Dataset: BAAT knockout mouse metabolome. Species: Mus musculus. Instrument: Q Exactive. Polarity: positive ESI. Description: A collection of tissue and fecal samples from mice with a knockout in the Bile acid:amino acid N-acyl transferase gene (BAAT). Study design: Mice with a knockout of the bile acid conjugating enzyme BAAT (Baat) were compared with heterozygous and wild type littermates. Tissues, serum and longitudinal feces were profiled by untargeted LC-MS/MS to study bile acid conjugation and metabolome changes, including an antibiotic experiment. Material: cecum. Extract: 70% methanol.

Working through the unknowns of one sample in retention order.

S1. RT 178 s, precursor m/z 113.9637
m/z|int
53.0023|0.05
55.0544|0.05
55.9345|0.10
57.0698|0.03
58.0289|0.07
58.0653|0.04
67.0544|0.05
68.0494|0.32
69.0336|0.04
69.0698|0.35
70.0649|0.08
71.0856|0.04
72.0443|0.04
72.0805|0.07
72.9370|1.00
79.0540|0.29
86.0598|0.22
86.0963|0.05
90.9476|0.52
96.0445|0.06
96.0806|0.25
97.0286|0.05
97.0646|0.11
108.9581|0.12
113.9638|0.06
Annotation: Reads as iron adduct ion (FeC2H4NO+).

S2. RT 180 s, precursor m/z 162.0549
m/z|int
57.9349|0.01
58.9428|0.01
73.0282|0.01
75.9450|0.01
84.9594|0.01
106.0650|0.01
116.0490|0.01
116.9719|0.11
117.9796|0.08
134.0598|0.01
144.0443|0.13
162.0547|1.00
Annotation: C9H8NO2+; most likely C9H7NO2 as [M+H]+. No structure assigned.

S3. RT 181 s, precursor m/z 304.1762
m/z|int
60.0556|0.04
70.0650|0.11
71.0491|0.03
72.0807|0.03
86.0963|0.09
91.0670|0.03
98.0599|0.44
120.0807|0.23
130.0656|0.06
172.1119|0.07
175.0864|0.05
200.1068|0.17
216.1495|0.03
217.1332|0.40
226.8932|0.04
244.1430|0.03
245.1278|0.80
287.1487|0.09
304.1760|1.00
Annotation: [M+H]+ of C15H21N5O2; probably N=C(N)NCCCC1NC(=O)C(Cc2ccccc2)NC1=O or a near isomer. Likely class: Carboxylic acids and derivatives.
Peaks: 70.0650: C4H8N+; 72.0807: C4H10N+; 86.0963: C5H12N+; 98.0599: C5H8NO+; 120.0807: C8H10N+ (C7H12N4O2 lost); 130.0656: C9H8N+ (C6H14N4O2 lost); 172.1119: C12H14N+ (C3H8N4O2 lost); 175.0864: C10H11N2O+ (C5H11N3O lost); 200.1068: C13H14NO+ (C2H8N4O lost); 217.1332: C13H17N2O+ (C2H5N3O lost); 245.1278: C14H17N2O2+ (CH5N3 lost); 304.1760: C15H22N5O2+ precursor
Chance of each structure for C15H21N5O2 [M+H]+: N=C(N)NCCCC1NC(=O)C(Cc2ccccc2)NC1=O, p=77%; something else, p=23%

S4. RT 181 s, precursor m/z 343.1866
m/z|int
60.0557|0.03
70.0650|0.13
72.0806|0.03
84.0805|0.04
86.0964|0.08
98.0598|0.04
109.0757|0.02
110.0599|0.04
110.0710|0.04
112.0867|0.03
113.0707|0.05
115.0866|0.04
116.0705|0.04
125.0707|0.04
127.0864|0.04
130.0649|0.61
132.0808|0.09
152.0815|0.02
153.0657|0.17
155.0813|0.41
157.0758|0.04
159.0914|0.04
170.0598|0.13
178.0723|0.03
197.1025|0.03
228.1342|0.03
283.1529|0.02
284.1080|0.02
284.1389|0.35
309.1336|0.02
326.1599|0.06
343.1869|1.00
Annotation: [M+H]+ of C17H22N6O2; a weak lead is NC(N)=NCCCC1NC(=O)C(Cc2c[nH]c3ccccc23)NC1=O or something close to it. Likely class: Indoles and derivatives.
Peaks: 70.0650: C4H8N+; 72.0806: C4H10N+; 84.0805: C5H10N+; 86.0964: C5H12N+; 98.0598: C5H8NO+; 110.0599: C6H8NO+; 110.0710: C5H8N3+; 112.0867: C5H10N3+; 113.0707: C5H9N2O+; 115.0866: C5H11N2O+; 116.0705: C5H10NO2+; 125.0707: C6H9N2O+; 127.0864: C6H11N2O+; 130.0649: C9H8N+; 132.0808: C9H10N+; 153.0657: C7H9N2O2+ (C10H14N4 lost); 155.0813: C7H11N2O2+ (C10H12N4 lost); 157.0758: C10H9N2+ (C7H14N4O2 lost); 159.0914: C10H11N2+ (C7H12N4O2 lost); 170.0598: C11H8NO+ (C6H15N5O lost); 178.0723: C7H8N5O+ (C10H15NO lost); 197.1025: C8H13N4O2+ (C9H10N2 lost); 284.1389: C16H18N3O2+ (CH5N3 lost); 326.1599: C17H20N5O2+ (NH3 lost); 343.1869: C17H23N6O2+ precursor
Chance of each structure for C17H22N6O2 [M+H]+: NC(N)=NCCCC1NC(=O)C(Cc2c[nH]c3ccccc23)NC1=O, p=60%; something else, p=40%

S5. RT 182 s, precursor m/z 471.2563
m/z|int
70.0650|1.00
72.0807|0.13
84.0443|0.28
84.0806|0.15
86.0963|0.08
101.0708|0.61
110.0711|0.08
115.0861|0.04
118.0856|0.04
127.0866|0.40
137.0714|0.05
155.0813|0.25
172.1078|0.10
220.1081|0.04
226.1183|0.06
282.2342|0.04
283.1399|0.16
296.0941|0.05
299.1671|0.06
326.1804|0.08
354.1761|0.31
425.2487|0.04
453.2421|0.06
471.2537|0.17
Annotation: C20H35N6O7+; most likely C20H34N6O7 as [M+H]+. No structure assigned. Likely class: Polypeptides.
Peaks: 70.0650: C4H8N+; 72.0807: C4H10N+; 84.0443: C4H6NO+; 84.0806: C5H10N+; 86.0963: C5H12N+; 101.0708: C4H9N2O+; 110.0711: C5H8N3+; 115.0861: C5H11N2O+; 118.0856: C5H12NO2+; 127.0866: C6H11N2O+; 137.0714: C7H9N2O+; 155.0813: C7H11N2O2+; 172.1078: C7H14N3O2+; 220.1081: C11H14N3O2+; 226.1183: C10H16N3O3+; 283.1399: C12H19N4O4+ (C8H16N2O3 lost); 299.1671: C8H23N6O6+ (C12H12O lost); 354.1761: C15H24N5O5+ (C5H11NO2 lost); 471.2537: C20H35N6O7+ precursor
Chance of each structure for C20H34N6O7 [M+H]+: CC(NC(=O)C(CCC(N)=O)NC(=O)C1CCCN1C(=O)CN)C(=O)NC(C(=O)O)C(C)C (in silico), p=12%; something else, p=88%

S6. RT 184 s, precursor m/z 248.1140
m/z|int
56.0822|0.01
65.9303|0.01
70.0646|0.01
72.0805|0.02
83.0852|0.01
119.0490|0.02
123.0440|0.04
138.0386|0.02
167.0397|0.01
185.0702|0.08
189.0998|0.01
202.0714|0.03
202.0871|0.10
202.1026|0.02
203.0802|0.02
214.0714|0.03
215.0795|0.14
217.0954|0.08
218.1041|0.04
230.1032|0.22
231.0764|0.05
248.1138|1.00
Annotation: C11H14N5O2+; most likely C11H13N5O2 as [M+H]+. No structure assigned.
Peaks: 70.0646: C4H8N+ (C7H6N4O2 lost); 72.0805: C4H10N+ (C7H4N4O2 lost); 83.0852: C6H11+ (C5H3N5O2 lost); 119.0490: C8H7O+ (C3H7N5O lost); 123.0440: C7H7O2+ (C4H7N5 lost); 202.0714: C9H8N5O+ (C2H6O lost); 214.0714: C10H8N5O+ (CH6O lost); 215.0795: C10H9N5O+•; 217.0954: C10H11N5O+•; 218.1041: C10H12N5O+ (CH2O lost); 230.1032: C11H12N5O+ (H2O lost); 248.1138: C11H14N5O2+ precursor
Chance of each structure for C11H13N5O2 [M+H]+: CC(CO)c1cn2c3nc[nH]c3c(=O)n(C)c2n1 (in silico), p=17%; something else, p=83%

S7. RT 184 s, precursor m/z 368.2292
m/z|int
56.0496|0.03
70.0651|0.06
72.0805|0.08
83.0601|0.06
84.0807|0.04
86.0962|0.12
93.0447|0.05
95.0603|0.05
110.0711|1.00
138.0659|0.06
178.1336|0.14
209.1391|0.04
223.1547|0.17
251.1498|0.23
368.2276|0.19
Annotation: C17H30N5O4+; most likely C17H29N5O4 as [M+H]+. No structure assigned.
Peaks: 70.0651: C4H8N+; 72.0805: C4H10N+; 83.0601: C4H7N2+; 84.0807: C5H10N+; 86.0962: C5H12N+; 93.0447: C5H5N2+; 95.0603: C5H7N2+; 110.0711: C5H8N3+; 138.0659: C6H8N3O+; 178.1336: C10H16N3+ (C7H14N2O4 lost); 209.1391: C10H17N4O+ (C7H13NO3 lost); 223.1547: C11H19N4O+ (C6H11NO3 lost); 251.1498: C12H19N4O2+ (C5H11NO2 lost); 368.2276: C17H30N5O4+ precursor
Chance of each structure for C17H29N5O4 [M+H]+: CC(C)CC(NC(=O)C(NC(=O)C(N)Cc1cnc[nH]1)C(C)C)C(=O)O, p=12%; CCC(C)C(NC(=O)C(NC(=O)C(N)Cc1cnc[nH]1)C(C)C)C(=O)O, p=9%; something else, p=79%

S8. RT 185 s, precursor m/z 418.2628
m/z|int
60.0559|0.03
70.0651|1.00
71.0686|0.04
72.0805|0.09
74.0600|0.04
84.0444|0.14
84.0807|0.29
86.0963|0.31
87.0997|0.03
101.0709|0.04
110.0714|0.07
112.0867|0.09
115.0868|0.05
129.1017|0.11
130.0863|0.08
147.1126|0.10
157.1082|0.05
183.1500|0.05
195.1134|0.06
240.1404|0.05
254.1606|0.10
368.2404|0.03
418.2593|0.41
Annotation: By mass alone: 147.1126 C6H15N2O2+, 130.0863 C6H12NO2+, 129.1017 C6H13N2O+, 115.0868 C5H11N2O+, 112.0867 C5H10N3+, 110.0714 C5H8N3+, 86.0963 C5H12N+, 84.0807 C5H10N+, 84.0444 C4H6NO+, 72.0805 C4H10N+, 70.0651 C4H8N+. Often a marker: 86.0963 (leucine or isoleucine immonium), 84.0807 (lysine or pipecolate immonium), 70.0651 (proline immonium); isomers are possible. Formula: undetermined. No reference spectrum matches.

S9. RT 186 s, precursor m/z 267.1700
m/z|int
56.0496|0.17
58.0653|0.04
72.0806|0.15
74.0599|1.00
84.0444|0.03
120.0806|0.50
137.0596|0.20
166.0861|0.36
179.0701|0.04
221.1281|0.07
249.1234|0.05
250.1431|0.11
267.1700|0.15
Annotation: Tentatively COc1cc(CCC(=O)NCCCCN)ccc1O (C14H22N2O3, [M+H]+). Likely class: Phenols.
Peaks: 56.0496: C3H6N+; 58.0653: C3H8N+; 72.0806: C4H10N+ (C10H13NO3 lost); 74.0599: C3H8NO+ (C11H15NO2 lost); 120.0806: C8H10N+ (C6H13NO3 lost); 137.0596: C8H9O2+ (C6H14N2O lost); 166.0861: C9H12NO2+ (C5H11NO lost); 221.1281: C12H17N2O2+ (C2H6O lost); 250.1431: C14H20NO3+ (NH3 lost); 267.1700: C14H23N2O3+ precursor
Chance of each structure for C14H22N2O3 [M+H]+: COc1cc(CCC(=O)NCCCCN)ccc1O, p=53%; COc1ccc(CCC(=O)NCCCCN)cc1O (in silico), p=3%; something else, p=44%

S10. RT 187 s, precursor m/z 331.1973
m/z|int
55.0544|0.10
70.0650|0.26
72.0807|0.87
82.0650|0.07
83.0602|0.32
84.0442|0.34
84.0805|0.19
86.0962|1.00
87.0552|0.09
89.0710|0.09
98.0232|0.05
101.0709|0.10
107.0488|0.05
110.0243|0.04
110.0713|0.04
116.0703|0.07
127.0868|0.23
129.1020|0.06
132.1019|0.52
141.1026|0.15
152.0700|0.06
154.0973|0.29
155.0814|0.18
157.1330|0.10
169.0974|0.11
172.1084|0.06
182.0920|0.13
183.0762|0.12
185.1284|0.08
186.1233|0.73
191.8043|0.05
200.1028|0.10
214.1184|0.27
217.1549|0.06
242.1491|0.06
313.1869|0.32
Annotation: [M+H]+ of C14H26N4O5; a weak lead is Asn-Val-Val, CC(C)C(NC(=O)C(NC(=O)C(N)CC(N)=O)C(C)C)C(=O)O or something close to it. Likely class: Polypeptides.
Peaks: 55.0544: C4H7+; 70.0650: C4H8N+; 72.0807: C4H10N+; 82.0650: C5H8N+; 83.0602: C4H7N2+; 84.0442: C4H6NO+; 84.0805: C5H10N+; 86.0962: C5H12N+; 87.0552: C3H7N2O+; 89.0710: C3H9N2O+; 98.0232: C4H4NO2+; 101.0709: C4H9N2O+; 107.0488: C7H7O+; 110.0243: C5H4NO2+; 110.0713: C5H8N3+; 116.0703: C5H10NO2+; 127.0868: C6H11N2O+; 129.1020: C6H13N2O+; 132.1019: C6H14NO2+ (C8H13N3O3 lost); 141.1026: C7H13N2O+ (C7H14N2O4 lost); 152.0700: C8H10NO2+ (C6H17N3O3 lost); 154.0973: C7H12N3O+ (C7H15NO4 lost); 155.0814: C7H11N2O2+ (C7H16N2O3 lost); 157.1330: C8H17N2O+ (C6H10N2O4 lost); 169.0974: C8H13N2O2+ (C6H14N2O3 lost); 172.1084: C7H14N3O2+ (C7H13NO3 lost); 182.0920: C8H12N3O2+ (C6H15NO3 lost); 183.0762: C8H11N2O3+ (C6H16N2O2 lost); 185.1284: C9H17N2O2+ (C5H10N2O3 lost); 186.1233: C8H16N3O2+ (C6H11NO3 lost); 200.1028: C8H14N3O3+ (C6H13NO2 lost); 214.1184: C9H16N3O3+ (C5H11NO2 lost); 217.1549: C10H21N2O3+ (C4H6N2O2 lost); 242.1491: C11H20N3O3+ (C3H7NO2 lost); 313.1869: C14H25N4O4+ (H2O lost)
Chance of each structure for C14H26N4O5 [M+H]+: Asn-Val-Val, CC(C)C(NC(=O)C(NC(=O)C(N)CC(N)=O)C(C)C)C(=O)O, p=35%; Gln-Ala-Leu, CC(C)CC(NC(=O)C(C)NC(=O)C(N)CCC(N)=O)C(=O)O, p=4%; something else, p=61%

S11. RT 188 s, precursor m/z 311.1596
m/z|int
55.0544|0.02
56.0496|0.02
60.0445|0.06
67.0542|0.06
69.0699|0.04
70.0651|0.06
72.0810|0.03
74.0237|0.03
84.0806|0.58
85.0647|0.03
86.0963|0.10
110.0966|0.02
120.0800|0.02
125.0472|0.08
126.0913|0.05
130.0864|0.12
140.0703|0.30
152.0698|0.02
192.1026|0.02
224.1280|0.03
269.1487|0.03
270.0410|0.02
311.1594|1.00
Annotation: C15H23N2O5+; most likely C15H22N2O5 as [M+H]+. No structure assigned. Likely class: Carboxylic acids and derivatives.
Peaks: 60.0445: C2H6NO+; 67.0542: C5H7+; 69.0699: C5H9+; 70.0651: C4H8N+; 72.0810: C4H10N+; 74.0237: C2H4NO2+; 84.0806: C5H10N+; 85.0647: C5H9O+; 86.0963: C5H12N+; 120.0800: C8H10N+ (C7H13NO5 lost); 125.0472: C6H7NO2+•; 126.0913: C7H12NO+ (C8H11NO4 lost); 130.0864: C6H12NO2+ (C9H11NO3 lost); 140.0703: C7H10NO2+ (C8H13NO3 lost); 224.1280: C12H18NO3+ (C3H5NO2 lost); 269.1487: C13H21N2O4+ (C2H2O lost); 311.1594: C15H23N2O5+ precursor

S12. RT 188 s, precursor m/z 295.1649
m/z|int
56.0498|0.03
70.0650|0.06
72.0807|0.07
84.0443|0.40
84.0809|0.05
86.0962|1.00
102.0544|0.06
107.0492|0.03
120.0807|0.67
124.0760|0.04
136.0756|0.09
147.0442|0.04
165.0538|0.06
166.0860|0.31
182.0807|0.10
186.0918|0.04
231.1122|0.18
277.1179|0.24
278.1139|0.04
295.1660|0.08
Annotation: C15H23N2O4+; most likely C15H22N2O4 as [M+H]+. No structure assigned. Likely class: Carboxylic acids and derivatives.
Peaks: 70.0650: C4H8N+; 72.0807: C4H10N+; 84.0443: C4H6NO+; 84.0809: C5H10N+; 86.0962: C5H12N+; 102.0544: C4H8NO2+ (C11H15NO2 lost); 120.0807: C8H10N+ (C7H13NO4 lost); 136.0756: C8H10NO+ (C7H13NO3 lost); 165.0538: C9H9O3+ (C6H14N2O lost); 166.0860: C9H12NO2+ (C6H11NO2 lost); 182.0807: C9H12NO3+ (C6H11NO lost); 186.0918: C12H12NO+ (C3H11NO3 lost); 231.1122: C13H15N2O2+ (C2H8O2 lost); 295.1660: C15H23N2O4+ precursor
Chance of each structure for C15H22N2O4 [M+H]+: H-Leu-Tyr-OH, CC(C)CC(N)C(=O)NC(Cc1ccc(O)cc1)C(=O)O, p=19%; Ile-Tyr, CCC(C)C(N)C(=O)NC(Cc1ccc(O)cc1)C(=O)O, p=6%; something else, p=75%

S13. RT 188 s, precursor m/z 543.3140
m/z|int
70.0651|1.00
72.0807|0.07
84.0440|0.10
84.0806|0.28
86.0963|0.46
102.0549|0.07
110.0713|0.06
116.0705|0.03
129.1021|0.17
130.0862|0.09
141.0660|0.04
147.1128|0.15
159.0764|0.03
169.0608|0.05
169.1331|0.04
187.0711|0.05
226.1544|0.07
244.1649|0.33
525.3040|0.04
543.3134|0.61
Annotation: C24H43N6O8+; most likely C24H42N6O8 as [M+H]+. No structure assigned.
Peaks: 70.0651: C4H8N+; 72.0807: C4H10N+; 84.0440: C4H6NO+; 84.0806: C5H10N+; 86.0963: C5H12N+; 102.0549: C4H8NO2+; 110.0713: C5H8N3+; 129.1021: C6H13N2O+; 130.0862: C6H12NO2+; 147.1128: C6H15N2O2+; 169.0608: C7H9N2O3+; 169.1331: C9H17N2O+; 187.0711: C7H11N2O4+; 226.1544: C11H20N3O2+; 244.1649: C11H22N3O3+; 525.3040: C24H41N6O7+ (H2O lost); 543.3134: C24H43N6O8+ precursor

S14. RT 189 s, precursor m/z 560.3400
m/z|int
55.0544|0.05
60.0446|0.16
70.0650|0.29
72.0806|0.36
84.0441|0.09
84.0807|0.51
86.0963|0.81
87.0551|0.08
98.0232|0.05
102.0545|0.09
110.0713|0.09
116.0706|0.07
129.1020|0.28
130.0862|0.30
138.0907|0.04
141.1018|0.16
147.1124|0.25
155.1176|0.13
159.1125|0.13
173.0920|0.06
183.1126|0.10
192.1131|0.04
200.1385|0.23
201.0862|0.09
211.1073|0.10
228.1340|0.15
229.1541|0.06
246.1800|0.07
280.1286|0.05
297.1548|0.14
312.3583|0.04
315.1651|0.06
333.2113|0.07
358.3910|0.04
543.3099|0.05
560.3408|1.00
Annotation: Tentative composition C24H46N7O8+. This ion alone may not settle the call.
Peaks: 55.0544: C4H7+; 60.0446: C2H6NO+; 70.0650: C4H8N+; 72.0806: C4H10N+; 84.0441: C4H6NO+; 84.0807: C5H10N+; 86.0963: C5H12N+; 87.0551: C3H7N2O+; 98.0232: C4H4NO2+; 102.0545: C4H8NO2+; 110.0713: C5H8N3+; 116.0706: C5H10NO2+; 129.1020: C6H13N2O+; 130.0862: C6H12NO2+; 138.0907: C8H12NO+; 141.1018: C7H13N2O+; 147.1124: C6H15N2O2+; 155.1176: C8H15N2O+; 159.1125: C7H15N2O2+; 173.0920: C7H13N2O3+; 183.1126: C9H15N2O2+; 192.1131: C10H14N3O+; 200.1385: C9H18N3O2+; 201.0862: C8H13N2O4+; 211.1073: C10H15N2O3+; 228.1340: C10H18N3O3+; 229.1541: C11H21N2O3+; 246.1800: C11H24N3O3+; 280.1286: C13H18N3O4+; 315.1651: C13H23N4O5+; 560.3408: C24H46N7O8+ precursor

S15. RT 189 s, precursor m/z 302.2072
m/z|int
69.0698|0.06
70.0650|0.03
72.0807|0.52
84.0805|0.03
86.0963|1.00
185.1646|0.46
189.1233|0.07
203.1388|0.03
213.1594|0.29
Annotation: [M+H]+ of C14H27N3O4; a weak lead is Ile-Val-Ala, CCC(C)C(N)C(=O)NC(C(=O)NC(C)C(=O)O)C(C)C or something close to it. Likely class: Polypeptides.
Peaks: 69.0698: C5H9+; 72.0807: C4H10N+; 86.0963: C5H12N+; 185.1646: C10H21N2O+ (C4H7NO3 lost); 189.1233: C8H17N2O3+ (C6H11NO lost); 213.1594: C11H21N2O2+ (C3H7NO2 lost)
Chance of each structure for C14H27N3O4 [M+H]+: Ile-Val-Ala, CCC(C)C(N)C(=O)NC(C(=O)NC(C)C(=O)O)C(C)C, p=24%; Val-Ile-Ala, CCC(C)C(NC(=O)C(N)C(C)C)C(=O)NC(C)C(=O)O, p=4%; Leu-Val-Ala, CC(C)CC(N)C(=O)NC(C(=O)NC(C)C(=O)O)C(C)C, p=3%; something else, p=69%

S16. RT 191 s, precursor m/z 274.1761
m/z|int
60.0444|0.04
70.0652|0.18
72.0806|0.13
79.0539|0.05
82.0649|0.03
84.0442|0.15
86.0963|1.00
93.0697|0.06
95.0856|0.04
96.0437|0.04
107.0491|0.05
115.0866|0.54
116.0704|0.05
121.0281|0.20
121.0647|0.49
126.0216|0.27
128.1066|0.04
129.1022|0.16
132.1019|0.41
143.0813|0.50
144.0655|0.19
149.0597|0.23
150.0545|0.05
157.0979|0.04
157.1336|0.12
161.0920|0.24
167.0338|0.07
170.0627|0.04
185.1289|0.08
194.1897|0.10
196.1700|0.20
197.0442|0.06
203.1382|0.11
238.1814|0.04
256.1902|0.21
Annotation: C12H24N3O4+; most likely C12H23N3O4 as [M+H]+. No structure assigned.
Peaks: 60.0444: C2H6NO+; 70.0652: C4H8N+; 72.0806: C4H10N+; 79.0539: C6H7+ (C6H17N3O4 lost); 84.0442: C4H6NO+ (C8H18N2O3 lost); 86.0963: C5H12N+ (C7H12N2O4 lost); 93.0697: C7H9+ (C5H15N3O4 lost); 96.0437: C5H6NO+ (C7H18N2O3 lost); 107.0491: C7H7O+ (C5H17N3O3 lost); 115.0866: C5H11N2O+ (C7H13NO3 lost); 116.0704: C5H10NO2+ (C7H14N2O2 lost); 121.0281: C7H5O2+ (C5H19N3O2 lost); 121.0647: C8H9O+ (C4H15N3O3 lost); 128.1066: C7H14NO+ (C5H10N2O3 lost); 129.1022: C6H13N2O+ (C6H11NO3 lost); 132.1019: C6H14NO2+ (C6H10N2O2 lost); 143.0813: C6H11N2O2+ (C6H13NO2 lost); 144.0655: C6H10NO3+ (C6H14N2O lost); 149.0597: C9H9O2+ (C3H15N3O2 lost); 150.0545: C8H8NO2+ (C4H16N2O2 lost); 157.1336: C8H17N2O+ (C4H7NO3 lost); 161.0920: C6H13N2O3+ (C6H11NO lost); 185.1289: C9H17N2O2+ (C3H7NO2 lost); 203.1382: C9H19N2O3+ (C3H5NO lost)
